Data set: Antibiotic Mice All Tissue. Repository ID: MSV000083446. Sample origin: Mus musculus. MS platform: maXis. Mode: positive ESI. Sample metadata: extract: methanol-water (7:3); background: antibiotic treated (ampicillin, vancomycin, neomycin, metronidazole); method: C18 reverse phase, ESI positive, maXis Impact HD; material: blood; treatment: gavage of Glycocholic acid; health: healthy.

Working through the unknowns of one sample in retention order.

{"id": 1, "precursorMz": 483.3441, "rtSeconds": 297, "mz_array": [109.1005, 133.1020, 157.1026, 158.0794, 159.1174, 173.1319, 189.1266, 198.1141, 199.1481, 209.1316, 211.1461, 213.1634, 225.1664, 227.1452, 231.1770, 237.1648, 241.1628, 241.1883, 293.2248, 295.2473, 304.1884, 319.2485, 320.2482, 337.2525, 338.2525, 412.2875, 413.2867, 430.2893], "intensity_array": [12, 10, 7, 27, 9, 9, 10, 9, 24, 24, 15, 26, 9, 25, 8, 9, 10, 8, 11, 9, 9, 22, 12, 74, 17, 100, 32, 11], "label": ["C8H13+", "C10H13+", "", "", "C12H15+", "C13H17+", "C13H17O+", "", "C15H19+", "C16H17+", "", "C16H21+", "", "", "", "C18H21+", "", "", "", "", "", "C17H35O5+", "C24H32+•", "C24H33O+", "C16H36NO6+", "", "C23H41O6+", ""]}
Ion formula C26H47N2O6+; adduct and structure open. Class: Steroids and steroid derivatives.

{"id": 2, "precursorMz": 590.3115, "rtSeconds": 322, "mz_array": [86.0976, 93.0681, 104.1072, 110.0799, 124.9990, 169.0758, 184.0382, 184.0753, 185.0794, 205.1623, 222.0880, 225.0349, 231.0873, 254.1097, 258.1116, 276.0889, 360.9577, 392.9594, 590.3065], "intensity_array": [8, 5, 39, 5, 7, 5, 9, 100, 6, 5, 5, 6, 6, 6, 8, 5, 5, 5, 23], "label": ["", "", "C5H14NO+", "", "C2H6O4P+", "", "C11H6NO2+", "", "", "", "C8H17NO4P+", "", "C10H15O6+", "", "", "", "", "", "C28H49NO10P+ (precursor)"]}
Tentative composition C28H49NO10P+.
Chance of each structure: 2-(prostaglandin G2)-glycero-3-phosphocholine, CCCCCC(C=CC1C2CC(OO2)C1CC=CCCCC(=O)OC(CO)COP(=O)([O-])OCC[N+](C)(C)C)OO as [M+H-H2O]+ (7%); CCC=CCC(O)C=CC1C2CC(OO2)C1CC=CCCCC(=O)OC(CO)COP(=O)([O-])OCC[N+](C)(C)C as [M+H]+ (in silico) (4%); other (89%)

{"id": 3, "precursorMz": 558.3166, "rtSeconds": 335, "mz_array": [84.0411, 86.0961, 104.1067, 124.9988, 143.0270, 146.9790, 151.0787, 168.1099, 184.0721, 185.0733, 258.1081, 320.8686, 335.2540, 373.2363], "intensity_array": [3, 3, 15, 10, 3, 5, 3, 5, 100, 3, 3, 4, 3, 3], "label": ["", "", "C5H14NO+", "C2H6O4P+", "", "", "", "", "", "", "", "", "", ""]}
Tentatively the lipid LPC 20:5;O (C28H48NO8P, [M+H]+).

{"id": 4, "precursorMz": 664.3464, "rtSeconds": 372, "mz_array": [97.0274, 104.0733, 110.0602, 119.0830, 124.0741, 127.0423, 131.0815, 134.0574, 135.1123, 140.0700, 152.0700, 170.0813, 184.0718, 186.1317, 188.0907, 203.1773, 206.1002, 220.0367, 258.0745, 269.2281, 284.1799, 294.0791, 324.0853, 361.2749, 362.2806, 457.2320, 562.2953, 622.0294], "intensity_array": [9, 6, 12, 9, 7, 6, 11, 7, 6, 17, 15, 34, 9, 6, 22, 21, 7, 6, 12, 12, 7, 15, 8, 100, 20, 13, 7, 14], "label": ["C5H5O2+", "", "C6H8NO+", "", "", "", "", "", "", "C7H10NO2+", "C8H10NO2+", "C8H12NO3+", "", "", "C8H14NO4+", "", "", "C7H11NO5P+", "", "C20H29+", "", "", "", "C23H37O3+", "", "C23H38O7P+", "", ""]}
Ion C31H55NO12P+, likely [M+H]+ of C31H54NO12P; structure open. This scan alone may not settle the call.
Chance of each structure for C31H54NO12P [M+H]+: CCCCCC=CCC=CCC=CCC=CCCCC(=O)OC(CO)COP(=O)(O)OCCNCC1(O)OCC(O)C(O)C1O (in silico) (10%); CCCCCC=CCC=CCC=CCC=CCCCC(=O)OCC(O)COP(=O)(O)OCCNCC1(O)OCC(O)C(O)C1O (in silico) (4%); other (86%)

{"id": 5, "precursorMz": 522.2832, "rtSeconds": 373, "mz_array": [95.0865, 97.0984, 98.0493, 98.9875, 107.0851, 109.0560, 109.1000, 111.0772, 111.1178, 119.0845, 121.0990, 133.1029, 135.1161, 137.1333, 142.0462, 151.1486, 155.0117, 161.1311, 168.0062, 173.0202, 175.1455, 184.0733, 185.0778, 263.2389, 337.2098, 337.2735, 338.2746, 350.2676], "intensity_array": [33, 6, 5, 12, 7, 6, 13, 5, 8, 6, 5, 7, 11, 14, 9, 5, 8, 8, 5, 13, 12, 38, 9, 18, 6, 100, 25, 10], "label": ["C7H11+", "", "", "", "C8H11+", "", "C8H13+", "", "C8H15+", "C9H11+", "", "", "C10H15+", "C10H17+", "", "C11H19+", "", "C12H17+", "C3H7NO5P+", "C3H10O6P+", "", "", "", "", "", "C21H37O3+", "", "C21H36NO3+"]}
Probably LPS 18:2, C24H44NO9P, as [M+H]+.

{"id": 6, "precursorMz": 688.3467, "rtSeconds": 373, "mz_array": [86.0631, 91.0560, 93.0699, 107.0888, 109.1007, 119.0859, 122.0597, 128.0701, 131.0850, 140.0725, 145.0994, 152.0726, 153.0676, 170.0813, 171.0865, 184.0747, 188.0918, 206.0237, 206.1038, 385.2742, 386.2779, 481.2362, 526.2870, 527.2897, 566.2920, 587.3072, 604.3137, 605.3098], "intensity_array": [8, 12, 11, 11, 8, 14, 11, 13, 8, 20, 16, 56, 11, 24, 9, 21, 33, 8, 18, 100, 36, 29, 8, 8, 13, 8, 13, 9], "label": ["", "", "C7H9+", "", "C8H13+", "C9H11+", "C7H8NO+", "C6H10NO2+", "C10H11+", "", "", "", "C5H14O3P+", "C8H12NO3+", "", "", "C8H14NO4+", "", "", "C25H37O3+", "", "C25H38O7P+", "", "C31H44O5P+", "", "", "", "C29H50O11P+"]}
Ion C33H55NO12P+, likely [M+H]+ of C33H54NO12P; structure open. This scan alone may not settle the call.
Chance of each structure for C33H54NO12P [M+H]+: CCC=CCC=CCC=CCC=CCC=CCC=CCCC(=O)OC(CO)COP(=O)(O)OCCNCC1(O)OCC(O)C(O)C1O (27%); CCC=CCC=CCC=CCC=CCC=CCC=CCCC(=O)OCC(O)COP(=O)(O)OCCNCC1(O)OCC(O)C(O)C1O (24%); other (49%)

{"id": 7, "precursorMz": 570.2831, "rtSeconds": 376, "mz_array": [77.0373, 79.0557, 91.0532, 93.0705, 95.0882, 105.0702, 107.0880, 117.0601, 130.0771, 131.0836, 133.0984, 143.0813, 145.1045, 147.1128, 148.1236, 149.0961, 159.1133, 161.1326, 161.9918, 171.1167, 173.0198, 173.1384, 199.1532, 208.0001, 269.2411, 361.2711, 385.2736, 386.2769], "intensity_array": [9, 15, 20, 14, 7, 14, 10, 10, 9, 21, 21, 8, 14, 11, 9, 9, 7, 10, 8, 8, 10, 10, 10, 37, 8, 17, 100, 14], "label": ["C6H5+", "", "C7H7+", "C7H9+", "", "C8H9+", "", "", "", "", "", "", "", "", "", "C10H13O+", "", "C12H17+", "", "C13H15+", "C3H10O6P+", "", "", "C5H7NO6P+", "", "C23H37O3+", "", ""]}
Probably LPS 22:6, C28H44NO9P, as [M+H]+.

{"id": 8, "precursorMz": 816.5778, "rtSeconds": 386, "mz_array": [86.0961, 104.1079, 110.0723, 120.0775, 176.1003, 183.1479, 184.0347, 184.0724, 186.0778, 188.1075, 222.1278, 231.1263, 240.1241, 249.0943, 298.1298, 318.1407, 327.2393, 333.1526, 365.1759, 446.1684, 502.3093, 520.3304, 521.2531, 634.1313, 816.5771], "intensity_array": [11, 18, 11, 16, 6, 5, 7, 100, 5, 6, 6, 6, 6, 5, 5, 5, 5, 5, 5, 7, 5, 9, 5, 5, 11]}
By mass alone: 104.1079 C5H14NO+, 86.0961 C5H12N+. Commonly read as 104.1079 (choline), though other structures fit.
